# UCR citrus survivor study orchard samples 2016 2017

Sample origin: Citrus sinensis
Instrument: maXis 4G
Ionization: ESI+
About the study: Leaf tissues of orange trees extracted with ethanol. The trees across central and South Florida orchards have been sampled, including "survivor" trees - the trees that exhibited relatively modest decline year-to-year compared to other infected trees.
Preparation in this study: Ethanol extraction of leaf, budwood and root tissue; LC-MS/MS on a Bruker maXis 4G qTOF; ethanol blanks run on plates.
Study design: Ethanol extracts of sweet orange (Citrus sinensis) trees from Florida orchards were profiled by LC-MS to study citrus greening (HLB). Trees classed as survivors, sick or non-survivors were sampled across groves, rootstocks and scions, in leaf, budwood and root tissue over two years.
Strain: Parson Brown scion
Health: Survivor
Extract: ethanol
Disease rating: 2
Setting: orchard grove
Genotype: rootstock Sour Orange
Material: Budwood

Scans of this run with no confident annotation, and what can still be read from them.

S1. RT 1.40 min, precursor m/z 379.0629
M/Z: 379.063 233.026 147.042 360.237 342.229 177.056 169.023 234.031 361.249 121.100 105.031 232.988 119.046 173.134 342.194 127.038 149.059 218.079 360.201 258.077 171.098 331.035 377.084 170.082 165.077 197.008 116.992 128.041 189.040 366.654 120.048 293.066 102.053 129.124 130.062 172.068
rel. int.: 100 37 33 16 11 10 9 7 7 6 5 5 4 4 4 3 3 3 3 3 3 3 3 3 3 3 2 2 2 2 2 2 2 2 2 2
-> Ion C15H16NaO10+, likely [M+Na]+ of C15H16O10; structure open. A better scan would help confirm this. (p = 0.75).
Candidates for C15H16O10 [M+Na]+, with the chance of each: 16% Coumaroyl + C6H9O8, O=C(C=Cc1ccc(O)cc1)OC(C(=O)O)C(O)C(O)C(O)C(=O)O | 84% none of these
Assigned peaks: 105.031 C5H6NaO+ | 119.046 C6H8NaO+ | 121.100 C9H13+ | 127.038 C6H7O3+ | 147.042 C9H7O2+ | 149.059 C9H9O2+ | 197.008 C8H5O6+ | 232.988 C5H6NaO9+ | 379.063 precursor

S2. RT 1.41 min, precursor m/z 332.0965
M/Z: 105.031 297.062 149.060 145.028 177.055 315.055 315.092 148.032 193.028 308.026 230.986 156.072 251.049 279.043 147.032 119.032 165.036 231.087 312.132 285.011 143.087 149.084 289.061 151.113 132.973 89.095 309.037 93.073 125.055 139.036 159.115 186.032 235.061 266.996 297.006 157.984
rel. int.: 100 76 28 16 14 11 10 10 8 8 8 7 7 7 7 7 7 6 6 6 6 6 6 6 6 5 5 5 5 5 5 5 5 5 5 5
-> The ion is C13H18NO9+. A better scan would help confirm this.

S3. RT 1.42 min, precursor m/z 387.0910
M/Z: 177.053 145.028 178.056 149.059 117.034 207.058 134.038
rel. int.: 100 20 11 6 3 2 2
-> Tentatively O-Feruloylgalactaric acid, COc1cc(C=CC(=O)OC(C(=O)O)C(O)C(O)C(O)C(=O)O)ccc1O (C16H18O11, [M+H]+). (p = 0.50).
Candidates for C16H18O11 [M+H]+, with the chance of each: 50% O-Feruloylgalactaric acid, COc1cc(C=CC(=O)OC(C(=O)O)C(O)C(O)C(O)C(=O)O)ccc1O | 50% none of these
Assigned peaks: 145.028 C9H5O2+ | 149.059 C9H9O2+ | 177.053 C10H9O3+

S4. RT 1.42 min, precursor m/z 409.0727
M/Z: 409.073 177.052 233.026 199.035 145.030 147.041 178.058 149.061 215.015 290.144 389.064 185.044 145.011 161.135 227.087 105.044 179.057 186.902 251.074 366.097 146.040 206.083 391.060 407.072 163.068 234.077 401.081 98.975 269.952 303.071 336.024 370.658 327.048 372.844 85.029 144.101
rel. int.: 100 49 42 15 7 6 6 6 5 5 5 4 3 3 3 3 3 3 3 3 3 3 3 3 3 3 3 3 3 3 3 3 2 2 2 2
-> Tentative composition C16H18NaO11+. (p = 0.67).
Candidates for C16H18O11 [M+Na]+, with the chance of each: 14% O-Feruloylgalactaric acid, COc1cc(C=CC(=O)OC(C(=O)O)C(O)C(O)C(O)C(=O)O)ccc1O | 86% none of these
Assigned peaks: 145.011 C3H6NaO5+ | 147.041 C7H8NaO2+ | 177.052 C8H10NaO3+ | 185.044 C8H9O5+ | 199.035 C10H8NaO3+ | 215.015 C6H8NaO7+ | 233.026 C6H10NaO8+ | 251.074 C9H15O8+ | 303.071 C12H15O9+ | 391.060 C16H16NaO10+ | 409.073 precursor

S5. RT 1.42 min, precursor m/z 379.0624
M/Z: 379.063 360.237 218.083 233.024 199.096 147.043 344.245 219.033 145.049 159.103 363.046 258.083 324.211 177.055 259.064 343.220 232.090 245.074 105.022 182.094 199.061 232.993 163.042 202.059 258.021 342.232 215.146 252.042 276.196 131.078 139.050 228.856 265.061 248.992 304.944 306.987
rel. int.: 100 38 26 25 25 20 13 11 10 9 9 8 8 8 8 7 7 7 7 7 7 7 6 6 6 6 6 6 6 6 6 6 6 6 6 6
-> Tentative composition C15H16NaO10+. A better scan would help confirm this.

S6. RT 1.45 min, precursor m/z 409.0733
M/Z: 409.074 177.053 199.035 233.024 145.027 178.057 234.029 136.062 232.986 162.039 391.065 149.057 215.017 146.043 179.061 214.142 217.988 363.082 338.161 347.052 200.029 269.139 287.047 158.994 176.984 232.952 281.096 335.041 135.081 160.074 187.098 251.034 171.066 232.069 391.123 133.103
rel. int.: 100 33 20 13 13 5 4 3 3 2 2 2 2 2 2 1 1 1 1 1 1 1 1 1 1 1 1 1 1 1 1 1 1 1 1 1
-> Likely O-Feruloylgalactaric acid, COc1cc(C=CC(=O)OC(C(=O)O)C(O)C(O)C(O)C(=O)O)ccc1O (C16H18O11, [M+Na]+). Likely class: Organooxygen compounds. (p = 0.81).
Candidates for C16H18O11 [M+Na]+, with the chance of each: 81% O-Feruloylgalactaric acid, COc1cc(C=CC(=O)OC(C(=O)O)C(O)C(O)C(O)C(=O)O)ccc1O | 19% none of these
Assigned peaks: 145.027 C9H5O2+ | 149.057 C7H10NaO2+ | 177.053 C10H9O3+ feruloyl acylium | 199.035 C10H8NaO3+ | 215.017 C8H7O7+ | 233.024 C6H10NaO8+ | 409.074 precursor

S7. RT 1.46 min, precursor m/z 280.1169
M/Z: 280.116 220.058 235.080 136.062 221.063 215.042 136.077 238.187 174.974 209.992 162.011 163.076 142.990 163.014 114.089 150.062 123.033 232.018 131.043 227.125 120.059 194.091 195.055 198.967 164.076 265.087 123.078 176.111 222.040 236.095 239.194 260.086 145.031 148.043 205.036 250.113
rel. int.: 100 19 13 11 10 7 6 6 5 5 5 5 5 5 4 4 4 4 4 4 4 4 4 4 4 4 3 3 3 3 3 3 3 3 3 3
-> Tentative composition C14H18NO5+. A better scan would help confirm this.

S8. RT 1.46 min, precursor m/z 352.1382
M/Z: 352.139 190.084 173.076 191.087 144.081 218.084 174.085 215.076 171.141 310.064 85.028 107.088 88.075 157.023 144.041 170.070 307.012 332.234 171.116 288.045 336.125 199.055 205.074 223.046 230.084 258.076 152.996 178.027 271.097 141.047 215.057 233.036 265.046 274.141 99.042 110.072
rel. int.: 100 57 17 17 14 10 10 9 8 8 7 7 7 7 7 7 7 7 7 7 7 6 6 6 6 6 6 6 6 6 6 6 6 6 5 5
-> The ion is C17H22NO7+. A better scan would help confirm this.

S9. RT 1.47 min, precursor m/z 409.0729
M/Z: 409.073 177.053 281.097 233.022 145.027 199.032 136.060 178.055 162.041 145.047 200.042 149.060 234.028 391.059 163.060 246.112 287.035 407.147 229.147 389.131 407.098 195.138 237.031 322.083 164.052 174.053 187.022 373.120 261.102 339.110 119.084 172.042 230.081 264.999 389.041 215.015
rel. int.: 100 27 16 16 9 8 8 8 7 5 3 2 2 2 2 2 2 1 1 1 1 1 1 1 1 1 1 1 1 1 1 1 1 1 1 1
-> Tentative composition C16H18NaO11+. (p = 0.51).
Assigned peaks: 119.084 C9H11+ | 145.027 C9H5O2+ | 149.060 C9H9O2+ | 163.060 C6H11O5+ | 177.053 C10H9O3+ | 187.022 C7H7O6+ | 215.015 C6H8NaO7+ | 287.035 C9H12NaO9+ | 391.059 C16H16NaO10+ | 409.073 precursor

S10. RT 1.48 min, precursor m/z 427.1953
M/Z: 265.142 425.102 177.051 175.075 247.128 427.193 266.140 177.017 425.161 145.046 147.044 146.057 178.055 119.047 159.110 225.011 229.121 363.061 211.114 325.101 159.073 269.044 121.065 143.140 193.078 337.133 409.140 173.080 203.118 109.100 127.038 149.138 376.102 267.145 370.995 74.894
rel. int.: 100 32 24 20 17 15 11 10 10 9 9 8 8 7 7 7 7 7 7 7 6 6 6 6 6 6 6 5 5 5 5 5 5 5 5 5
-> Ion C21H31O9+, likely [M+H]+ of C21H30O9; structure open. A better scan would help confirm this. (p = 0.70).
Assigned peaks: 109.100 C8H13+ | 127.038 C6H7O3+ | 147.044 C9H7O2+ | 173.080 C8H13O4+ | 175.075 C11H11O2+ | 177.017 C9H5O4+ | 229.121 C15H17O2+ | 265.142 C15H21O4+ | 427.193 precursor

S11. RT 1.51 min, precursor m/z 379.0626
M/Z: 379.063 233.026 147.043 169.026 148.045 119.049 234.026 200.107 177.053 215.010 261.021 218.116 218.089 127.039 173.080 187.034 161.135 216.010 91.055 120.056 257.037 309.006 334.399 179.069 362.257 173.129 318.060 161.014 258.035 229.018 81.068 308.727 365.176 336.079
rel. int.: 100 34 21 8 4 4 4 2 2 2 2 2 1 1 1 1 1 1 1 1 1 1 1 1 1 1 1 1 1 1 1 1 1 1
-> Tentatively Coumaroyl + C6H9O8, O=C(C=Cc1ccc(O)cc1)OC(C(=O)O)C(O)C(O)C(O)C(=O)O (C15H16O10, [M+Na]+). (p = 0.63).
Candidates for C15H16O10 [M+Na]+, with the chance of each: 63% Coumaroyl + C6H9O8, O=C(C=Cc1ccc(O)cc1)OC(C(=O)O)C(O)C(O)C(O)C(=O)O | 37% none of these
Assigned peaks: 119.049 C8H7O+ | 127.039 C6H7O3+ | 147.043 C9H7O2+ | 169.026 C9H6NaO2+ | 177.053 C10H9O3+ | 379.063 precursor

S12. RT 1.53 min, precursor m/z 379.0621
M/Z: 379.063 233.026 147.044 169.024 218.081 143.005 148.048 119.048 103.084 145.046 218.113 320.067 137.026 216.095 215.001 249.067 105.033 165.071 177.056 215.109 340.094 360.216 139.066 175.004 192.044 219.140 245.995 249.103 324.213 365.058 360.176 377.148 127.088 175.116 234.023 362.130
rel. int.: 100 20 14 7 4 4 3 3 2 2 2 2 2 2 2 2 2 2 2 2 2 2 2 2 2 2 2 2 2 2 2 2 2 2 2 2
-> Tentatively Coumaroyl + C6H9O8, O=C(C=Cc1ccc(O)cc1)OC(C(=O)O)C(O)C(O)C(O)C(=O)O or a related isomer (C15H16O10, [M+Na]+). A better scan would help confirm this. (p = 0.54).
Candidates for C15H16O10 [M+Na]+, with the chance of each: 22% Coumaroyl + C6H9O8, O=C(C=Cc1ccc(O)cc1)OC(C(=O)O)C(O)C(O)C(O)C(=O)O | 78% none of these
Assigned peaks: 105.033 C7H5O+ | 119.048 C8H7O+ | 145.046 C4H10NaO4+ | 147.044 C9H7O2+ | 169.024 C9H6NaO2+ | 215.001 C4H7O10+ | 379.063 precursor

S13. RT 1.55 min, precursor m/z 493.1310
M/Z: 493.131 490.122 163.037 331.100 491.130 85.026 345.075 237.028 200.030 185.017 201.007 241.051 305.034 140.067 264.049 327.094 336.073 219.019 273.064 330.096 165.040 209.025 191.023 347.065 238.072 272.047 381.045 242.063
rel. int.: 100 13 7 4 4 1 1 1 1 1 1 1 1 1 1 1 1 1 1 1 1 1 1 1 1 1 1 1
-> The ion is C21H26NaO12+.

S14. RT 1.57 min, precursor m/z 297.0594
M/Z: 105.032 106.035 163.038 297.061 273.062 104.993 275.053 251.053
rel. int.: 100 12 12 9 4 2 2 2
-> Ion C13H13O8+, likely [M+H]+ of C13H12O8; structure open. A better scan would help confirm this. (p = 0.72).
Candidates for C13H12O8 [M+H]+, with the chance of each: 8% 2-(2-benzoyloxy-2-oxoethyl)-2-hydroxybutanedioic acid, O=C(O)CC(O)(CC(=O)OC(=O)c1ccccc1)C(=O)O | 5% 2-benzoyloxypropane-1,2,3-tricarboxylic acid, O=C(O)CC(CC(=O)O)(OC(=O)c1ccccc1)C(=O)O | 87% none of these
Assigned peaks: 105.032 C7H5O+ | 163.038 C9H7O3+ | 297.061 precursor

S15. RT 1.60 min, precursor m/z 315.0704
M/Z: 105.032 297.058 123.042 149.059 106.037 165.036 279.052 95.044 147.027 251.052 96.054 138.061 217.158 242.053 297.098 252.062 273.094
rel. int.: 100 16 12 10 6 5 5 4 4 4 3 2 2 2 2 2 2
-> Tentatively 2-benzoyloxy-3,4,5-trihydroxyhexanedioic acid, O=C(OC(C(=O)O)C(O)C(O)C(O)C(=O)O)c1ccccc1 (C13H14O9, [M+H]+). (p = 0.62).
Candidates for C13H14O9 [M+H]+, with the chance of each: 62% 2-benzoyloxy-3,4,5-trihydroxyhexanedioic acid, O=C(OC(C(=O)O)C(O)C(O)C(O)C(=O)O)c1ccccc1 | 38% none of these
Assigned peaks: 105.032 C7H5O+ | 123.042 C7H7O2+ | 149.059 C9H9O2+ | 297.058 C13H13O8+

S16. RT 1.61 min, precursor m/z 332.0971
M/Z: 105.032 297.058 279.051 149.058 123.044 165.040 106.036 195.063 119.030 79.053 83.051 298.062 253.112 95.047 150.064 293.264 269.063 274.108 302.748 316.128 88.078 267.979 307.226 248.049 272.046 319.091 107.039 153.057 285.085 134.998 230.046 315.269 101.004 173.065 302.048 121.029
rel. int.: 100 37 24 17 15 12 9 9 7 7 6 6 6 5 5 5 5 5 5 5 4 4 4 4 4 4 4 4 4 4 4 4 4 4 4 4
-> Ion C13H18NO9+, likely [M+NH4]+ of C13H14O9; structure open. A better scan would help confirm this. (p = 0.92).
Candidates for C13H14O9 [M+NH4]+, with the chance of each: 45% 2-benzoyloxy-3,4,5-trihydroxyhexanedioic acid, O=C(OC(C(=O)O)C(O)C(O)C(O)C(=O)O)c1ccccc1 | 4% O=C(OC(C(O)C(=O)O)C(O)C(O)C(=O)O)c1ccccc1 (in silico) | 51% none of these
Assigned peaks: 79.053 C6H7+ | 105.032 C7H5O+ | 123.044 C7H7O2+ | 149.058 C9H9O2+ | 165.040 C8H7NO3+• | 195.063 C10H11O4+ | 269.063 C12H13O7+ | 297.058 C13H13O8+
